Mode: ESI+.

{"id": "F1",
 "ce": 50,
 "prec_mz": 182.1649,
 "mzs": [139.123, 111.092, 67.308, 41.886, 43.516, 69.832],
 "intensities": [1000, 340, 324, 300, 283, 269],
 "ion": ["C8H15N2+ loss of C2H5N", "C6H11N2+ loss of C4H9N", "", "", "", ""]}
Call: The ion is C10H20N3+. Retention time: 10.3 min.

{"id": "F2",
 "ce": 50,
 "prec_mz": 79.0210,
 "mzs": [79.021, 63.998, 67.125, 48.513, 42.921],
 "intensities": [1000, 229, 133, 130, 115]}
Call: The ion is C2H7OS+. This scan alone may not settle the call. Retention time: 10.3 min.

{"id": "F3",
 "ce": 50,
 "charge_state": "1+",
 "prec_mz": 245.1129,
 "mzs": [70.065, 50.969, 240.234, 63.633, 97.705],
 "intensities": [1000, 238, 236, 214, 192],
 "ion": ["C4H8N+", "", "", "", ""]}
Call: Ion formula probably C10H17N2O5+. Retention time: 10.3 min.
Candidates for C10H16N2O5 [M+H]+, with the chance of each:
- Prolylglutamic acid, O=C(O)CCC(NC(=O)C1CCCN1)C(=O)O, p=0.28
- other, p=0.72

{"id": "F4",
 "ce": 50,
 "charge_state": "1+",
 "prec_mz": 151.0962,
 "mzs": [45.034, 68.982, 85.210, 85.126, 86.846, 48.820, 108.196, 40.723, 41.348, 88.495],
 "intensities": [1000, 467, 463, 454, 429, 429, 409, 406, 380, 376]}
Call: The ion is C6H15O4+. Some main peaks are unassigned, so the spectrum may be mixed. Retention time: 10.3 min.

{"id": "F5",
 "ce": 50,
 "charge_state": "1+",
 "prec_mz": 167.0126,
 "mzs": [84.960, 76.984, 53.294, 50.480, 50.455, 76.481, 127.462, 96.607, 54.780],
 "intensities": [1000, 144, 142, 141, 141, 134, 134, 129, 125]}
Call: Reads as inorganic or metal-containing ion. This scan alone may not settle the call. Retention time: 10.4 min.

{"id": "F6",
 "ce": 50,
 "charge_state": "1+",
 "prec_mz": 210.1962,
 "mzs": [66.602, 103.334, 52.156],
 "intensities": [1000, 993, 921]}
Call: The ion is C12H24N3+. This scan alone may not settle the call. Some main peaks are unassigned, so the spectrum may be mixed. Retention time: 10.4 min.

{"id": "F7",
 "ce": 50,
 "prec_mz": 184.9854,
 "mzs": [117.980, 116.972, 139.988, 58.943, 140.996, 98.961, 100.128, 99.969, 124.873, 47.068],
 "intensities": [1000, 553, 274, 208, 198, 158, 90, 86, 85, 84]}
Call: Reads as inorganic or metal-containing ion. Retention time: 10.4 min.

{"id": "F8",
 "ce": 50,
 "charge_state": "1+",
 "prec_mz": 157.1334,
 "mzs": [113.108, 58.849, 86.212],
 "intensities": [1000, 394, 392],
 "ion": ["C6H13N2+ loss of C2H4O", "", ""]}
Call: C8H17N2O+; most likely C8H16N2O as [M+H]+. No structure assigned. This scan alone may not settle the call. Retention time: 10.4 min.

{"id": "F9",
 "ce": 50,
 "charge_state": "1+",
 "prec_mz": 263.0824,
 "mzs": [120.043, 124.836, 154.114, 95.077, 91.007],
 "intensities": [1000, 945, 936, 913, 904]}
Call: Ion formula probably C8H20KN2O3S+. This ion alone may not settle the call. Retention time: 10.4 min.

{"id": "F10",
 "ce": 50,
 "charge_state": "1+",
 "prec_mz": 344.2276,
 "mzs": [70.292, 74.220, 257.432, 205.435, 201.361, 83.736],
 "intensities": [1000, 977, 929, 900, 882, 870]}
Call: Ion formula probably C14H34NO8+. This scan alone may not settle the call. Some main peaks are unassigned, so the spectrum may be mixed. Retention time: 10.4 min.

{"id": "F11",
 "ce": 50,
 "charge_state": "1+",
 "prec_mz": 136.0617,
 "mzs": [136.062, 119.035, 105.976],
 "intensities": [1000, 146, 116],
 "ion": ["C5H6N5+ (precursor)", "C5H3N4+ loss of NH3", ""]}
Call: The ion is C5H6N5+. This scan alone may not settle the call. Retention time: 10.4 min.

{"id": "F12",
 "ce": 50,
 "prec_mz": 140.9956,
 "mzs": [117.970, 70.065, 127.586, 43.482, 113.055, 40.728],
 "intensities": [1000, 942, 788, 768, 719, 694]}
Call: Reads as inorganic or metal-containing ion. This scan alone may not settle the call. Retention time: 10.4 min.

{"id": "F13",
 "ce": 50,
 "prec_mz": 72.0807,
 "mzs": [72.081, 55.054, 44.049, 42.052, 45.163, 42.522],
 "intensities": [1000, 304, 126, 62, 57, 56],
 "ion": ["C4H10N+ (precursor)", "C4H7+ loss of NH3", "C2H6N+ loss of C2H4", "", "", ""]}
Call: C4H10N+; most likely C4H9N as [M+H]+. No structure assigned. Retention time: 10.4 min.
Candidates, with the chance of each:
- Pyrrolidine, C1CCNC1 as [M+H]+, p=0.22
- 1-aminobutan-2-ol, CCC(O)CN as [M+H-H2O]+, p=0.03
- other, p=0.75

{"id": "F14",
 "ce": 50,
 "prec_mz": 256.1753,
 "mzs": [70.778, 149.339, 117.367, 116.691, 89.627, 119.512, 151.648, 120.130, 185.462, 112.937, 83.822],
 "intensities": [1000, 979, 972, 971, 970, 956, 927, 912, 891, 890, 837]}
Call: The ion is C10H26NO6+. This ion alone may not settle the call. Some main peaks are unassigned, so the spectrum may be mixed. Retention time: 10.4 min.

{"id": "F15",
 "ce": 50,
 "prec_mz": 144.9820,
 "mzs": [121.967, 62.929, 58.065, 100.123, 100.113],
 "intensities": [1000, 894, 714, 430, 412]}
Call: Reads as inorganic or metal-containing ion. This scan alone may not settle the call. The spectrum may be mixed. Retention time: 10.4 min.

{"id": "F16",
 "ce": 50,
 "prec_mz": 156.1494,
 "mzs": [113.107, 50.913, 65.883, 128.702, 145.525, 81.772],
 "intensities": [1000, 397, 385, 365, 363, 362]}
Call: C8H18N3+; most likely C8H17N3 as [M+H]+. No structure assigned. Some main peaks are unassigned, so the spectrum may be mixed. Retention time: 10.4 min.

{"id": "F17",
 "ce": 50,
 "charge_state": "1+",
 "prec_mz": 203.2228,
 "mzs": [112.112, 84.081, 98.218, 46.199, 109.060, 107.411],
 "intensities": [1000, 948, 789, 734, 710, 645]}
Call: Ion formula probably C10H27N4+. Some main peaks are unassigned, so the spectrum may be mixed. Retention time: 10.4 min.

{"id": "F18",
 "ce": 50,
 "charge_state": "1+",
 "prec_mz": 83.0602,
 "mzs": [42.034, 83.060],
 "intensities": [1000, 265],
 "ion": ["C2H4N+ loss of C2H3N", "C4H7N2+ (precursor)"]}
Call: The ion is C4H7N2+. This scan alone may not settle the call. Retention time: 10.4 min.

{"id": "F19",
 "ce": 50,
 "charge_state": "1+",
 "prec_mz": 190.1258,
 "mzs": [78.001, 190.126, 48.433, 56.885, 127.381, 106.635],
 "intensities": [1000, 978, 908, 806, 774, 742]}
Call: The ion is C9H20NOS+. This scan alone may not settle the call. Some main peaks are unassigned, so the spectrum may be mixed. Retention time: 10.4 min.

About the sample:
Instrument: Thermo Orbitrap Exploris 240
Sample: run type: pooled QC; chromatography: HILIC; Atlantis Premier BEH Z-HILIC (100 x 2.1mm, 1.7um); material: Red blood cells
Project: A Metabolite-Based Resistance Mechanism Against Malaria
